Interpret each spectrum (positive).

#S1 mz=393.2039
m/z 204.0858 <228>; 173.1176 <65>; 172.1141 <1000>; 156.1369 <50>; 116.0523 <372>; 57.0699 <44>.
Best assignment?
Likely formula C18H36N2OS3 ([M+H]+, ion C18H37N2OS3+). Elutes at 682 s.
Chance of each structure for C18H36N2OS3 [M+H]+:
CCCCN(CCCC)C(=O)SSC(=S)N(CCCC)CCCC (in silico) 0.10
CCCCN(CCCC)C(=S)S(=O)C(=S)N(CCCC)CCCC (in silico) 0.05
other 0.85
Assigned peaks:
57.0699 C4H9+
116.0523 C5H10NS+
156.1369 C9H18NO+
172.1141 C9H18NS+
204.0858 C9H18NS2+

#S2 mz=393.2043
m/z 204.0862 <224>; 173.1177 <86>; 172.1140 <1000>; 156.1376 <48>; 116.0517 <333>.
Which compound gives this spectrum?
Likely formula C18H36N2OS3 ([M+H]+, ion C18H37N2OS3+). Elutes at 683 s.
Chance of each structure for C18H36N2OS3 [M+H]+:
CCCCN(CCCC)C(=O)SSC(=S)N(CCCC)CCCC (in silico) 0.10
CCCCN(CCCC)C(=S)S(=O)C(=S)N(CCCC)CCCC (in silico) 0.05
other 0.85
Assigned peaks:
116.0517 C5H10NS+
156.1376 C9H18NO+
172.1140 C9H18NS+
204.0862 C9H18NS2+

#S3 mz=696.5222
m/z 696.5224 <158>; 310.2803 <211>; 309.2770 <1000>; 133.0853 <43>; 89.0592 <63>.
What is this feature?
[M+NH4]+ of C36H70O11; a weak lead is CCCCCCCCC=CCCCCCCCC(=O)OCCOCCOCCOCCOCCOCCOCCOCCOCCO or something close to it. Elutes at 689 s.
Chance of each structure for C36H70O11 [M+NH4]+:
CCCCCCCCC=CCCCCCCCC(=O)OCCOCCOCCOCCOCCOCCOCCOCCOCCO 0.56
other 0.44
Assigned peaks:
89.0592 C4H9O2+
133.0853 C6H13O3+
309.2770 C20H37O2+
696.5224 C36H74NO11+ (precursor)

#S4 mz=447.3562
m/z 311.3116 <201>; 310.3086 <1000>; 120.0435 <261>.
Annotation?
Likely formula C27H46N2O3 ([M+H]+, ion C27H47N2O3+). Likely class: Benzene and substituted derivatives. Elutes at 690 s.
Assigned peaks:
310.3086 C20H40NO+

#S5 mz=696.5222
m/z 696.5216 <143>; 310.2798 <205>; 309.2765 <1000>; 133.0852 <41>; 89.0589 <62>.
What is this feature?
[M+NH4]+ of C36H70O11; a weak lead is CCCCCCCCC=CCCCCCCCC(=O)OCCOCCOCCOCCOCCOCCOCCOCCOCCO or something close to it. Elutes at 691 s.
Chance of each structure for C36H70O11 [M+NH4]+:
CCCCCCCCC=CCCCCCCCC(=O)OCCOCCOCCOCCOCCOCCOCCOCCOCCO 0.56
other 0.44
Assigned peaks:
89.0589 C4H9O2+
133.0852 C6H13O3+
309.2765 C20H37O2+
696.5216 C36H74NO11+ (precursor)

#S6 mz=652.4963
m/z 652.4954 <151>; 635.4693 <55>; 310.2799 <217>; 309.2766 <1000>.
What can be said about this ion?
[M+NH4]+ of C34H66O10; a weak lead is CCCCCCCCC=CCCCCCCCC(=O)OCCOCCOCCOCCOCCOCCOCCOCCO or something close to it. Likely class: Fatty Acyls. Elutes at 691 s.
Chance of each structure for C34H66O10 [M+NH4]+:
CCCCCCCCC=CCCCCCCCC(=O)OCCOCCOCCOCCOCCOCCOCCOCCO 0.61
other 0.39
Assigned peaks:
309.2766 C20H37O2+
635.4693 C34H67O10+
652.4954 C34H70NO10+ (precursor)

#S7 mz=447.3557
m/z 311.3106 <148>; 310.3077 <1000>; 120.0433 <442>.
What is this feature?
Likely formula C27H46N2O3 ([M+H]+, ion C27H47N2O3+). Elutes at 692 s.
Assigned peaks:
310.3077 C20H40NO+

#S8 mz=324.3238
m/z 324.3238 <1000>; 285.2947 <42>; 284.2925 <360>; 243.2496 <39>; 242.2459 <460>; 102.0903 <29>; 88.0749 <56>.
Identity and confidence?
Likely formula C21H41NO ([M+H]+, ion C21H42NO+). Elutes at 693 s.
Chance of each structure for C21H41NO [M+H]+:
CCCCCCCCCCCCCCC(=O)NC1CCCCC1 (in silico) 0.23
other 0.77
Assigned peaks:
88.0749 C4H10NO+
102.0903 C5H12NO+
242.2459 C15H32NO+
284.2925 C18H38NO+
324.3238 C21H42NO+ (precursor)

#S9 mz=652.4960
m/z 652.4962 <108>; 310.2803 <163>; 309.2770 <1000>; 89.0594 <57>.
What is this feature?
[M+NH4]+ of C34H66O10; a weak lead is CCCCCCCCC=CCCCCCCCC(=O)OCCOCCOCCOCCOCCOCCOCCOCCO or something close to it. Likely class: Fatty Acyls. Elutes at 693 s.
Chance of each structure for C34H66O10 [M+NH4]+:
CCCCCCCCC=CCCCCCCCC(=O)OCCOCCOCCOCCOCCOCCOCCOCCO 0.60
other 0.40
Assigned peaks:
309.2770 C20H37O2+
652.4962 C34H70NO10+ (precursor)

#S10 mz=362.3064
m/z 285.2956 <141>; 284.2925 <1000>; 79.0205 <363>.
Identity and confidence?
Candidate ion formulas, none certain: C20H44NO2S+ 0.12. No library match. Elutes at 693 s.

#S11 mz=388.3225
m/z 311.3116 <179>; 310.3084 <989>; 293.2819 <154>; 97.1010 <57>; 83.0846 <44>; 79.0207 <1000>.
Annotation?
Fragments with one fitting formula: 97.1010 C7H13+. Candidate ion formulas, none certain: C22H46NO2S+ 0.13. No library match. Elutes at 696 s.

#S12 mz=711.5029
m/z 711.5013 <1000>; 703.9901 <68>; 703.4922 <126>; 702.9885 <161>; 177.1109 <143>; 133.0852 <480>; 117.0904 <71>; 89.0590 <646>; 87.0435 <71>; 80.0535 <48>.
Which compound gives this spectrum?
Fragments with one fitting formula: 89.0590 C4H9O2+, 87.0435 C4H7O2+. Possible markers: 89.0590 (polyethylene glycol unit). Candidate ion formulas, none certain: C40H71O10+ 0.08. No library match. Elutes at 696 s.

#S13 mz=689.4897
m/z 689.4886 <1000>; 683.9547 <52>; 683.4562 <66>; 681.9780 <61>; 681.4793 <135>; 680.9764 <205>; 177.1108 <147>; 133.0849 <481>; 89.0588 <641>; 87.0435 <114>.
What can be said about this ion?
Best ion formula, uncertain: C39H70NaO8+. The call may need more than this one scan. Elutes at 696 s.
Assigned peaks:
87.0435 C4H7O2+
689.4886 C39H70NaO8+ (precursor)

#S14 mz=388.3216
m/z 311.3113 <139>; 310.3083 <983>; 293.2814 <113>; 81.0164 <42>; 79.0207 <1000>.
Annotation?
Candidate ion formulas, none certain: C22H46NO2S+ 0.16. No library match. Elutes at 697 s.

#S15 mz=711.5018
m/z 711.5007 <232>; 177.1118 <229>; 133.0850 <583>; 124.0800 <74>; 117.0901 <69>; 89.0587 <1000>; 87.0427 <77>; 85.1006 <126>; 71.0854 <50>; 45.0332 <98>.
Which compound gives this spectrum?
Fragments with one fitting formula: 89.0587 C4H9O2+, 87.0427 C4H7O2+, 85.1006 C6H13+, 45.0332 C2H5O+. Possible markers: 89.0587 (polyethylene glycol unit). Candidate ion formulas, none certain: C40H71O10+ 0.38. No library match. Elutes at 697 s.

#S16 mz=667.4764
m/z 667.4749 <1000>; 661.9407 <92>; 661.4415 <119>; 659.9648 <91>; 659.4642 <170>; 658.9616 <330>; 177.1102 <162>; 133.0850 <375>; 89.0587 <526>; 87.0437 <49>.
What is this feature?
Fragments with one fitting formula: 89.0587 C4H9O2+, 87.0437 C4H7O2+. Possible markers: 89.0587 (polyethylene glycol unit). No confident formula. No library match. Elutes at 698 s.

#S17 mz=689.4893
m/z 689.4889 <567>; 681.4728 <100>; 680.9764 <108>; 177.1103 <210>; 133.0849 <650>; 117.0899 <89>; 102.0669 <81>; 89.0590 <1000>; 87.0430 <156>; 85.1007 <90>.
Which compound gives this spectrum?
Fragments with one fitting formula: 89.0590 C4H9O2+, 87.0430 C4H7O2+, 85.1007 C6H13+. Possible markers: 89.0590 (polyethylene glycol unit). No confident formula. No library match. Elutes at 698 s.

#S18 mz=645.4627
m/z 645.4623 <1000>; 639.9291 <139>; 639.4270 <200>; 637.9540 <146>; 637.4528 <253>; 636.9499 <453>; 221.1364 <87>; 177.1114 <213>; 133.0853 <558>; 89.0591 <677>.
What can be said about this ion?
Fragments with one fitting formula: 89.0591 C4H9O2+. Possible markers: 89.0591 (polyethylene glycol unit). No confident formula. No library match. Elutes at 699 s.

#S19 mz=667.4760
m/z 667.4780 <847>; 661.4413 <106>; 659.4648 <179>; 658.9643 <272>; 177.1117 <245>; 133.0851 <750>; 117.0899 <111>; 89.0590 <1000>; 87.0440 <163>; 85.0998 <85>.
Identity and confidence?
Fragments with one fitting formula: 89.0590 C4H9O2+, 87.0440 C4H7O2+, 85.0998 C6H13+. Possible markers: 89.0590 (polyethylene glycol unit). Candidate ion formulas, none certain: C38H67O9+ 0.26. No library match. Elutes at 699 s.

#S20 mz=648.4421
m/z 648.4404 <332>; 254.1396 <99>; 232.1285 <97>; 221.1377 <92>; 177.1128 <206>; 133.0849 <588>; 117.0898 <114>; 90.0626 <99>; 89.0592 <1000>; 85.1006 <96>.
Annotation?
Fragments with one fitting formula: 89.0592 C4H9O2+, 85.1006 C6H13+. Possible markers: 89.0592 (polyethylene glycol unit). Candidate ion formulas, none certain: C37H62NO8+ 0.27. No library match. Elutes at 700 s.

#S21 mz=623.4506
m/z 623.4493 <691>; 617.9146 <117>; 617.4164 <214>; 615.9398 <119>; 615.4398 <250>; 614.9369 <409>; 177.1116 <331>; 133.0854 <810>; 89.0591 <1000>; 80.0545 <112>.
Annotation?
Fragments with one fitting formula: 89.0591 C4H9O2+. Possible markers: 89.0591 (polyethylene glycol unit). No confident formula. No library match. Elutes at 701 s.

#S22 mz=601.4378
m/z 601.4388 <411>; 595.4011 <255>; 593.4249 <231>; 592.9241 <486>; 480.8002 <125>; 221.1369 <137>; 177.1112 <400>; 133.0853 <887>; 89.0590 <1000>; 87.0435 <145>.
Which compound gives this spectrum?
Fragments with one fitting formula: 89.0590 C4H9O2+, 87.0435 C4H7O2+. Possible markers: 89.0590 (polyethylene glycol unit). No confident formula. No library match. Elutes at 701 s.

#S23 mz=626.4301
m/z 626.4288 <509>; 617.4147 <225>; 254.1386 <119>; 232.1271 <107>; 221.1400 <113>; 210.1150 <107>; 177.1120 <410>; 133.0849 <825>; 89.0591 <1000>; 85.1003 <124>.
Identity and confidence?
Fragments with one fitting formula: 89.0591 C4H9O2+, 85.1003 C6H13+. Possible markers: 89.0591 (polyethylene glycol unit). No confident formula. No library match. Elutes at 701 s.

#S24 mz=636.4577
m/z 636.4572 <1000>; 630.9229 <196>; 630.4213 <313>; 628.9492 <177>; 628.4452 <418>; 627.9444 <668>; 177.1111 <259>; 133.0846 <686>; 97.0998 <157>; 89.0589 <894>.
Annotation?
Fragments with one fitting formula: 97.0998 C7H13+, 89.0589 C4H9O2+. Possible markers: 89.0589 (polyethylene glycol unit). No confident formula. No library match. Elutes at 704 s.

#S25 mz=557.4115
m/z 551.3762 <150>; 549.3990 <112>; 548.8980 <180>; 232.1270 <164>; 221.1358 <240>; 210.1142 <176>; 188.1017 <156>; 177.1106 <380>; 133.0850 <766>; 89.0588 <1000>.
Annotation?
Fragments with one fitting formula: 89.0588 C4H9O2+. Possible markers: 89.0588 (polyethylene glycol unit). No confident formula. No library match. Elutes at 704 s.

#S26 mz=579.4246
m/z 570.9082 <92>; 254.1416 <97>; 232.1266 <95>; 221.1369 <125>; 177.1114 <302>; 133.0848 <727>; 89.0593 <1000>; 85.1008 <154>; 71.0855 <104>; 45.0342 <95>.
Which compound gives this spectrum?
Fragments with one fitting formula: 89.0593 C4H9O2+, 85.1008 C6H13+, 71.0855 C5H11+, 45.0342 C2H5O+. Possible markers: 89.0593 (polyethylene glycol unit). No confident formula. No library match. Elutes at 704 s.

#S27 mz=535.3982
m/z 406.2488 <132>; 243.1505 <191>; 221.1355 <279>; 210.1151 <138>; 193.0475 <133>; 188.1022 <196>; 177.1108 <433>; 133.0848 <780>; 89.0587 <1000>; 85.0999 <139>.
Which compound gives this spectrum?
Fragments with one fitting formula: 89.0587 C4H9O2+, 85.0999 C6H13+. Possible markers: 89.0587 (polyethylene glycol unit). No confident formula. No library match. Elutes at 705 s.

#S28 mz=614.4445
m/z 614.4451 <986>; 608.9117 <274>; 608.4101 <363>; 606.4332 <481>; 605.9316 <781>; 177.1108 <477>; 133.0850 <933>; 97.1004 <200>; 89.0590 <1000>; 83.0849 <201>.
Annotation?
Best ion formula, uncertain: C30H64NO11+. Elutes at 705 s.
Assigned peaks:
83.0849 C6H11+
89.0590 C4H9O2+
97.1004 C7H13+
133.0850 C6H13O3+
177.1108 C8H17O4+
614.4451 C30H64NO11+ (precursor)

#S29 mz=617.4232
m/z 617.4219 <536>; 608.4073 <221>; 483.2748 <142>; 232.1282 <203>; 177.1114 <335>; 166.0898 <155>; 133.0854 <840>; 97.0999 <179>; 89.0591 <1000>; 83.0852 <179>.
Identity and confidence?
Fragments with one fitting formula: 97.0999 C7H13+, 89.0591 C4H9O2+, 83.0852 C6H11+. Possible markers: 89.0591 (polyethylene glycol unit). No confident formula. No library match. Elutes at 706 s.

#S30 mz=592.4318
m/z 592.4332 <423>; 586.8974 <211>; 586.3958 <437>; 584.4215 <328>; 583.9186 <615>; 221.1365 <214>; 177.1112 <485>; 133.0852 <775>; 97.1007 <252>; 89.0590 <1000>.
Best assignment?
Fragments with one fitting formula: 97.1007 C7H13+, 89.0590 C4H9O2+. Possible markers: 89.0590 (polyethylene glycol unit). No confident formula. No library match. Elutes at 706 s.

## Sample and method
Mass spectrometer: ESI-qQTOF Impact II
Run details: run type: medium control; medium: A1 medium
Project: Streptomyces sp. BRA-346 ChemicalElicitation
